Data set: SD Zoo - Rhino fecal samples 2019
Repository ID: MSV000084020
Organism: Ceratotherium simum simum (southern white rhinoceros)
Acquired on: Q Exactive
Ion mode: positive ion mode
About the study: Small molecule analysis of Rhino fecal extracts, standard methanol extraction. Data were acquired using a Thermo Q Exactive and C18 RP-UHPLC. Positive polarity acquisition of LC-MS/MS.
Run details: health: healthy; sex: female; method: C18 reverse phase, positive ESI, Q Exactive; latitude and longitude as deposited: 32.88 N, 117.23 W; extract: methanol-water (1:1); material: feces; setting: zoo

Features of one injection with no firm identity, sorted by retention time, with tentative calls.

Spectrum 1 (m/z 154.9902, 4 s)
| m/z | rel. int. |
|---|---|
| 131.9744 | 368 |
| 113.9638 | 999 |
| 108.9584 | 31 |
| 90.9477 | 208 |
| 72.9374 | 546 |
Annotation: Reads as inorganic or metal-containing ion. Confidence 0.80.

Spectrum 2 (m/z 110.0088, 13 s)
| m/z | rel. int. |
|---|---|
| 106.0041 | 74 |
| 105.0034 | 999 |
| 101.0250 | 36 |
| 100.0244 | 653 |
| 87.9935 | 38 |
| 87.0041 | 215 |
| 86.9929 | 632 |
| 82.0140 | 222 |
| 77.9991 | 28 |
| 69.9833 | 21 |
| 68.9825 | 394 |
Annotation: Likely magnesium adduct ion: MgC3H4NO2+. Confidence 0.96.

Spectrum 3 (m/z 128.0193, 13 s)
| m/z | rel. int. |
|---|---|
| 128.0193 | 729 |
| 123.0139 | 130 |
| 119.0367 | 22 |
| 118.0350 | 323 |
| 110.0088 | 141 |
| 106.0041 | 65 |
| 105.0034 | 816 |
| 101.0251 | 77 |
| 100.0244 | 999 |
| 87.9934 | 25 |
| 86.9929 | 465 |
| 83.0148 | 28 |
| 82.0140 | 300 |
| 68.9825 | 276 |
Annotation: Likely magnesium adduct ion: MgC3H6NO3+. Confidence 0.73.

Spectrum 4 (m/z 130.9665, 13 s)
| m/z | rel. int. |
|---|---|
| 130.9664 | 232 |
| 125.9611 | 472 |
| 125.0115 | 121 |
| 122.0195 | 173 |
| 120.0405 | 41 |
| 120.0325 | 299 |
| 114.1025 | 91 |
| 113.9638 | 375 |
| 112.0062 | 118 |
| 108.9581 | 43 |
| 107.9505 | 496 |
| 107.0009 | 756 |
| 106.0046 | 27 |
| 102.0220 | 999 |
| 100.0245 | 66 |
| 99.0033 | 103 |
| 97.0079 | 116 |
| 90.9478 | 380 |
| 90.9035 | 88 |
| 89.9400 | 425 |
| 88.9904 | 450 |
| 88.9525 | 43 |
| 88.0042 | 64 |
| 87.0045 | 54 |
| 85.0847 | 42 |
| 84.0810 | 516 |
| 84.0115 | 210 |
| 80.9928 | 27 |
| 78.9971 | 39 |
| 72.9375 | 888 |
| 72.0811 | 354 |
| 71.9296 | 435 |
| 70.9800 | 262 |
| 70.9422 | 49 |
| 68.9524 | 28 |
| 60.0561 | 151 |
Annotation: Likely iron adduct ion: FeC2H5NO2+. Confidence 0.97.

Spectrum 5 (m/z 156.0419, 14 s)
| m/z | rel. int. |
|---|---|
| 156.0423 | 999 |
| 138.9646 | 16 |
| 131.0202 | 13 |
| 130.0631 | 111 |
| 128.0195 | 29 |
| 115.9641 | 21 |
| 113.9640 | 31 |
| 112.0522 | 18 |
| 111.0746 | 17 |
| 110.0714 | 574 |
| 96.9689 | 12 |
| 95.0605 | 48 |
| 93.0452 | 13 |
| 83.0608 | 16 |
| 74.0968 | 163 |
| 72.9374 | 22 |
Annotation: Reads as inorganic or metal-containing ion. A better scan would help confirm this. Confidence 0.73.

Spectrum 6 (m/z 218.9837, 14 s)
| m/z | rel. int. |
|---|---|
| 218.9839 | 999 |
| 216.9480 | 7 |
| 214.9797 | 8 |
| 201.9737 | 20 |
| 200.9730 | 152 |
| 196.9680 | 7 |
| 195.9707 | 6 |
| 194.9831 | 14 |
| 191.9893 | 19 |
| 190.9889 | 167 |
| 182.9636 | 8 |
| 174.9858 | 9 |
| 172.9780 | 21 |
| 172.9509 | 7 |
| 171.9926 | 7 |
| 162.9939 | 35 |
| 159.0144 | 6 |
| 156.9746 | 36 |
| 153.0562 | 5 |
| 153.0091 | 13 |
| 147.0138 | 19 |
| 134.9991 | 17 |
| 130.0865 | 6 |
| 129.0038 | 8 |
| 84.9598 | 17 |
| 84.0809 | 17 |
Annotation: Best ion formula, uncertain: C7H4N2NaO3S+. The call may need more than this one scan. Confidence 0.69.
Peak formulas, by exact mass: m/z 218.9839 precursor | m/z 190.9889 C6H4N2NaO2S+ (CO lost) | m/z 162.9939 C5H4N2NaOS+ (C2O2 lost) | m/z 134.9991 C4H4N2NaS+ (C3O3 lost)

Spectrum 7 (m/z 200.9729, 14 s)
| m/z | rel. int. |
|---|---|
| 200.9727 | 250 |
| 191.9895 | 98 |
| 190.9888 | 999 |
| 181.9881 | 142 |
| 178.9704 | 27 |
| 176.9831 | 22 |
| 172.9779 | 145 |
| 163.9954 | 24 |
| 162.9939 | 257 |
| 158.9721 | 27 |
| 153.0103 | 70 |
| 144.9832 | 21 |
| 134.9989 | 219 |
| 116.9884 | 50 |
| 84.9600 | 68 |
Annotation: Likely magnesium adduct ion: MgC8H3NO2S+. Confidence 0.62.

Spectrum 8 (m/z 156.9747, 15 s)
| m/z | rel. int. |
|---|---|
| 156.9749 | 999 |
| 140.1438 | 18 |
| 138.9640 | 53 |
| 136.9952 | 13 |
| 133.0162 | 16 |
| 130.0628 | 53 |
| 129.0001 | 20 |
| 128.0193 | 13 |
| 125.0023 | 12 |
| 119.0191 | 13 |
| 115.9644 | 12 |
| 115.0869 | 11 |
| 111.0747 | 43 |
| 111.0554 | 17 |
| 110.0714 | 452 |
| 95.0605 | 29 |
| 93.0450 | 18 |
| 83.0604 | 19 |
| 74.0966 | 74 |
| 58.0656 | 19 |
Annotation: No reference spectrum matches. No formula scored well. Precursor loses H2O to 138.9640.

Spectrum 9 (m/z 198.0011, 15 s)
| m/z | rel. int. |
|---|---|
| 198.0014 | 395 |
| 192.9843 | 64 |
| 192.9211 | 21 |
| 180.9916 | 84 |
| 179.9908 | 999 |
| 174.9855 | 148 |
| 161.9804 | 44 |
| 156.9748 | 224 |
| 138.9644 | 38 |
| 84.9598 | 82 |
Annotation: Ion C5H5NNaO6+, likely [M+Na]+ of C5H5NO6; structure open. Confidence 0.73.
Structure candidates for C5H5NO6 [M+Na]+, most likely first: N=C(C(=O)O)C(C(=O)O)C(=O)O (in silico), p=0.11 | O=C1NC(=O)C(O)(O)C(O)=C1O (in silico), p=0.04 | not listed, p=0.85
Peak formulas, by exact mass: m/z 198.0014 precursor | m/z 179.9908 C5H3NNaO5+ (H2O lost) | m/z 156.9748 C3H2NaO6+ (C2H3N lost)

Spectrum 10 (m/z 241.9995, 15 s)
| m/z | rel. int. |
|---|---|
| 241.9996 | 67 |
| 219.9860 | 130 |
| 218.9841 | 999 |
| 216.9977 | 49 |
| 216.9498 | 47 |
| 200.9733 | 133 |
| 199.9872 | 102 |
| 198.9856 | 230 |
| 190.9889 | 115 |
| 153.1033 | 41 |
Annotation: Reads as inorganic or metal-containing ion. Confidence 0.80.

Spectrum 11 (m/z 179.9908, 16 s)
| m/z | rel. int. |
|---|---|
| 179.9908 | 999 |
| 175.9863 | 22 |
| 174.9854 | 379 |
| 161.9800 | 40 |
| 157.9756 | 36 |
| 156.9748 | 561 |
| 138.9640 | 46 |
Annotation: Reads as inorganic or metal-containing ion. Confidence 0.80.

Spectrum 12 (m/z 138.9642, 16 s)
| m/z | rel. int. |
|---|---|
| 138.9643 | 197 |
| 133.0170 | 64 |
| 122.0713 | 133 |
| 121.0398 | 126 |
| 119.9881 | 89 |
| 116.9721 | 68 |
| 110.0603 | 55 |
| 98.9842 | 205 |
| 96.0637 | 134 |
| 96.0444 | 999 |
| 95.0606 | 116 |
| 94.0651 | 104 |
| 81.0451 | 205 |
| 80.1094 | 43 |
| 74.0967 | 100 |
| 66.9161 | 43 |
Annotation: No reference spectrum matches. No formula scored well.

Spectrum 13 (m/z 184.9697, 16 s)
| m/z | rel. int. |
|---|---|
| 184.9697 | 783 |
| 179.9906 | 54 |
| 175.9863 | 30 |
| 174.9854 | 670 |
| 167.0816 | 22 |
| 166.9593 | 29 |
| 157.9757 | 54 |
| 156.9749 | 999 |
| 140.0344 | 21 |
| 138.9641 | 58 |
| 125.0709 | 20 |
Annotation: Reads as inorganic or metal-containing ion. Confidence 0.80.

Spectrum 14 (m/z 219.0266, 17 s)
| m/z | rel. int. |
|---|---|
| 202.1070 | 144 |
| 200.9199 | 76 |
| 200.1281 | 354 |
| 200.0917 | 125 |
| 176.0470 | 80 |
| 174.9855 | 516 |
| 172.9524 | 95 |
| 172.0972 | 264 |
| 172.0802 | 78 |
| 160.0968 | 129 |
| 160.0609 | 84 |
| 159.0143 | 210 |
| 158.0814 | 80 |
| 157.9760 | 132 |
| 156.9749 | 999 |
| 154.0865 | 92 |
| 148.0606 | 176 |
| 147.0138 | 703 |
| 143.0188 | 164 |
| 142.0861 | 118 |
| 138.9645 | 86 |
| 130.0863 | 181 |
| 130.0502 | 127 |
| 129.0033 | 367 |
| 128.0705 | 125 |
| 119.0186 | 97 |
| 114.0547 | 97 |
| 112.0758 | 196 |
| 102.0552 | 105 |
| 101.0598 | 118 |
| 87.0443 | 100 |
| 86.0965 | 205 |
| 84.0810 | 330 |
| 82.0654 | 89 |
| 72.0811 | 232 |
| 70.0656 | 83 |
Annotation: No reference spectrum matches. No formula scored well. Fragments with one fitting formula: 130.0502 C5H8NO3+, 114.0547 C5H8NO2+, 102.0552 C4H8NO2+, 70.0656 C4H8N+.

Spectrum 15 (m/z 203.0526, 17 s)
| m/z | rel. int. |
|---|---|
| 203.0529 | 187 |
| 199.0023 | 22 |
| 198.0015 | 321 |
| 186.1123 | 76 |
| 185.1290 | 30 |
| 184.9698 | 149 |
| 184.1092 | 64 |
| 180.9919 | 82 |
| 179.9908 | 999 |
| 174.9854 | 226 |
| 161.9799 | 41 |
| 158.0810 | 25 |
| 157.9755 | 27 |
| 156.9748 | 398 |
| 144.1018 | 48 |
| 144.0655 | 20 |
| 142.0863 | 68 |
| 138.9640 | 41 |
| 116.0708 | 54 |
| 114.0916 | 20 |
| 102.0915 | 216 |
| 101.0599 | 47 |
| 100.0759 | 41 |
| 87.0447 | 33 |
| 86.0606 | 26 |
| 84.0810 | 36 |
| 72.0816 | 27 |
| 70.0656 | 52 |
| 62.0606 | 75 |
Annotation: Ion formula C6H12NaO6+; adduct and structure open. A better scan would help confirm this. Some main peaks are unassigned, so the spectrum may be mixed.

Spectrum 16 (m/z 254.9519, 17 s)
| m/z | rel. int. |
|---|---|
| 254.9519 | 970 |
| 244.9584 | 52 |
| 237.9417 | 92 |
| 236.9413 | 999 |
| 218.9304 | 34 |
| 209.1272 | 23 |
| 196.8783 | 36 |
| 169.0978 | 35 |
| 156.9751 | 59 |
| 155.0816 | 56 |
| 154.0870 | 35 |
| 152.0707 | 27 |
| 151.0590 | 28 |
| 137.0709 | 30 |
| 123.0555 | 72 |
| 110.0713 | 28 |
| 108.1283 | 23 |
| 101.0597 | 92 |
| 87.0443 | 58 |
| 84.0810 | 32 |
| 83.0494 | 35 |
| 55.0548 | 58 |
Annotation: Reads as inorganic or metal-containing ion. A better scan would help confirm this. Confidence 0.78.
